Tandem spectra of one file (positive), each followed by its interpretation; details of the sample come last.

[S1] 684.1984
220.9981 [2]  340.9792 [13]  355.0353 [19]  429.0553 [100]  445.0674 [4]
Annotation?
Likely siloxane background ion. A better scan would help confirm this. Elutes at 3161 s.

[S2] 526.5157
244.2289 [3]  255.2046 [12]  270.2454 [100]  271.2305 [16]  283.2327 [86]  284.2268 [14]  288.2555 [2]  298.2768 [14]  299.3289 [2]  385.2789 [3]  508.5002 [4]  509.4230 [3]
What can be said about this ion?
Ion formula C33H68NO3+; adduct and structure open. A better scan would help confirm this. Elutes at 3162 s.

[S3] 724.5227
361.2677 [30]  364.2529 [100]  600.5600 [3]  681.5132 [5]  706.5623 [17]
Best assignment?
Ion formula C41H75NO7P+; adduct and structure open. A better scan would help confirm this. Elutes at 3167 s.

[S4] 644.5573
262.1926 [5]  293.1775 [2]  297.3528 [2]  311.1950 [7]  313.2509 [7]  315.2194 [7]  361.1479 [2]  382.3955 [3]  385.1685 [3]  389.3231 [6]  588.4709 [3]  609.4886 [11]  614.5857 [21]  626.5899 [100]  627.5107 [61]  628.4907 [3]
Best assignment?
Ion formula probably C41H74NO4+. A better scan would help confirm this. Some main peaks are unassigned, so the spectrum may be mixed. Elutes at 3169 s.

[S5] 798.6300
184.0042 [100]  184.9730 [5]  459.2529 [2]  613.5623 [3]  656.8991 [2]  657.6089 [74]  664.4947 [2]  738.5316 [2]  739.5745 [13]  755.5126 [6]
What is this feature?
Ion formula probably C46H89NO7P+. A better scan would help confirm this. Elutes at 3172 s.

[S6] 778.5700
184.0121 [3]  387.2874 [41] [C25H39O3+]  389.3083 [3]  390.2716 [7]  392.2905 [100] [C20H43NO4P+]  393.2985 [6] [C24H41O4+]  394.2679 [3]  418.2834 [6]  420.3180 [3]  637.5760 [15] [C43H75NO2+•]  735.5545 [5]  760.5847 [17]
What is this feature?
Ion formula C45H81NO7P+; adduct and structure open. Likely class: Glycerophospholipids. A better scan would help confirm this. Elutes at 3175 s.

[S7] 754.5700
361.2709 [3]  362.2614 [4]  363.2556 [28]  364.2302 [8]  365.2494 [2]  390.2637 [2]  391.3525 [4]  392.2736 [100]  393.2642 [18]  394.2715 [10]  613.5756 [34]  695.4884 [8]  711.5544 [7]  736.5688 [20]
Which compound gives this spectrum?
Ion formula probably C43H81NO7P+. Elutes at 3183 s.

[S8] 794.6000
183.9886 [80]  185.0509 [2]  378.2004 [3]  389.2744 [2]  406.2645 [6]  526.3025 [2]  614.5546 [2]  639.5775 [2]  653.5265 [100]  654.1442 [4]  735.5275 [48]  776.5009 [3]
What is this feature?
Ion formula probably C46H85NO7P+. A better scan would help confirm this. Elutes at 3193 s.

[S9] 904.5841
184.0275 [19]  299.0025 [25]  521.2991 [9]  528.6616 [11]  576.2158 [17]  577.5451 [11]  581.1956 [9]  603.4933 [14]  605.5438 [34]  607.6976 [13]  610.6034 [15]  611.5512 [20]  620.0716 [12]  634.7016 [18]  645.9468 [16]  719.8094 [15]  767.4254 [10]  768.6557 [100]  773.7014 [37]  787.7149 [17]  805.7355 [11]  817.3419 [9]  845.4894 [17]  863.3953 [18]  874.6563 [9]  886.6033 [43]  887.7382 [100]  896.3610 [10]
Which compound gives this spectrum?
Ion formula probably C47H87NO13P+. A better scan would help confirm this. Some main peaks are unassigned, so the spectrum may be mixed. Elutes at 3194 s.

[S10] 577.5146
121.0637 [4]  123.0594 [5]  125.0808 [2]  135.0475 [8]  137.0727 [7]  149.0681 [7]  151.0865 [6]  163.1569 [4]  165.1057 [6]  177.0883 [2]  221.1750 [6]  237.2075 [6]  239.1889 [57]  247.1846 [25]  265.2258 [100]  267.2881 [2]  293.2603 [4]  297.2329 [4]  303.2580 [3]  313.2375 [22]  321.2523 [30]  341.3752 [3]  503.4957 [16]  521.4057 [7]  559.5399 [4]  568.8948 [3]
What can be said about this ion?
Ion formula probably C37H69O4+. A better scan would help confirm this. Elutes at 3195 s.

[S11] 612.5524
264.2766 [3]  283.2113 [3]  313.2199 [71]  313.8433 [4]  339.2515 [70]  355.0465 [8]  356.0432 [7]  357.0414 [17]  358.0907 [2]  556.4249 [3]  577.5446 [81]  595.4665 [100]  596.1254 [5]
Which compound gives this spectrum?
Ion formula probably C37H74NO5+. A better scan would help confirm this. Some main peaks are unassigned, so the spectrum may be mixed. Elutes at 3199 s.

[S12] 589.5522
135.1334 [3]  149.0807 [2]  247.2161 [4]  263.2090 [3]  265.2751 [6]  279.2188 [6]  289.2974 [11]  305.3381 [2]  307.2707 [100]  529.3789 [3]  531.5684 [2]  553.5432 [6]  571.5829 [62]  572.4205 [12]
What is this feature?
Ion formula C39H73O3+; adduct and structure open. A better scan would help confirm this. Some main peaks are unassigned, so the spectrum may be mixed. Elutes at 3206 s.

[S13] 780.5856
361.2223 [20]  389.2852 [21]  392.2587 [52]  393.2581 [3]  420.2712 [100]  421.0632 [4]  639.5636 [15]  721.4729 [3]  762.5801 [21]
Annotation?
Ion formula C45H83NO7P+; adduct and structure open. A better scan would help confirm this. Elutes at 3209 s.

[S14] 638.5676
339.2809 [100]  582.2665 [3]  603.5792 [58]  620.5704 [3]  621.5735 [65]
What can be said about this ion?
Ion formula C39H76NO5+; adduct and structure open. A better scan would help confirm this. Some main peaks are unassigned, so the spectrum may be mixed. Elutes at 3211 s.

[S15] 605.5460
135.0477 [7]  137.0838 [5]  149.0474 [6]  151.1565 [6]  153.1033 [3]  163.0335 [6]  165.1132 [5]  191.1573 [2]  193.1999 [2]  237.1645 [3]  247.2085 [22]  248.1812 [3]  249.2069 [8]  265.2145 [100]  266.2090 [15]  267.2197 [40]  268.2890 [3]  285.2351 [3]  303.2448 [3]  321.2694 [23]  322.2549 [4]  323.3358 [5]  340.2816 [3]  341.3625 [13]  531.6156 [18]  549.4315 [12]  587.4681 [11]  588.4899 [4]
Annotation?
Ion formula probably C39H73O4+. Elutes at 3212 s.

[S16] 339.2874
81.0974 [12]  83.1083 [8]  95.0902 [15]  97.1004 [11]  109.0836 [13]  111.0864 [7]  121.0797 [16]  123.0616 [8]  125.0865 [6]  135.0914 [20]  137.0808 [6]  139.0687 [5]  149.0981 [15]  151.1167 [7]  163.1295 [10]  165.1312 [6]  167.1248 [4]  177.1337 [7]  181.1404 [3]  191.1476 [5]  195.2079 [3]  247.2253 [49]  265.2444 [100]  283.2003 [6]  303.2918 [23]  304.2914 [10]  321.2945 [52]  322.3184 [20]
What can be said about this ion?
Ion formula probably C21H39O3+. A better scan would help confirm this. Some main peaks are unassigned, so the spectrum may be mixed. Elutes at 3215 s.

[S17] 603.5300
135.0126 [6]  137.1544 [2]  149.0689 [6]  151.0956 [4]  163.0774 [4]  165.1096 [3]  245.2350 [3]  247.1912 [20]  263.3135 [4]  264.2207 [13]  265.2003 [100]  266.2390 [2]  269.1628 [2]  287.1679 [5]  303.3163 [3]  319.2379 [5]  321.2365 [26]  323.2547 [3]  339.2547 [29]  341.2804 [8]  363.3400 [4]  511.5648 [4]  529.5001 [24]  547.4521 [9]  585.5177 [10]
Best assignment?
Ion formula probably C39H71O4+. A better scan would help confirm this. Elutes at 3216 s.

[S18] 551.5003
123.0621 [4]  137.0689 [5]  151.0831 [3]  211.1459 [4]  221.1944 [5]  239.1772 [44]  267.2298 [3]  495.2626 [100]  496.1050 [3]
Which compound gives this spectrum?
Ion formula C35H67O4+; adduct and structure open. A better scan would help confirm this. Elutes at 3217 s.

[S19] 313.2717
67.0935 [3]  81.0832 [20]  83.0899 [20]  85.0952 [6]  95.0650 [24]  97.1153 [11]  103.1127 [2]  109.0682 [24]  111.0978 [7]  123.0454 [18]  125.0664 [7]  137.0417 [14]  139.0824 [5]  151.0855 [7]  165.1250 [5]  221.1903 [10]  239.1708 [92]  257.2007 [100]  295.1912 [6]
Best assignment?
Ion formula probably C19H37O3+. A better scan would help confirm this. Some main peaks are unassigned, so the spectrum may be mixed. Elutes at 3218 s.

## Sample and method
Source: Homo sapiens
Mass spectrometer: LTQ Orbitrap Velos
Preparation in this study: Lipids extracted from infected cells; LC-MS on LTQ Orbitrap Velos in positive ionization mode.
Sample metadata: dose: MOI 5; treatment: icSARS-CoV infection; time: 0 h post-infection; material: cells; method: lipidomics, positive ionization, LTQ Orbitrap Velos; strain: 2B4
Study: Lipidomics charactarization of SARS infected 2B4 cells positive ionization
Keywords: proteomics
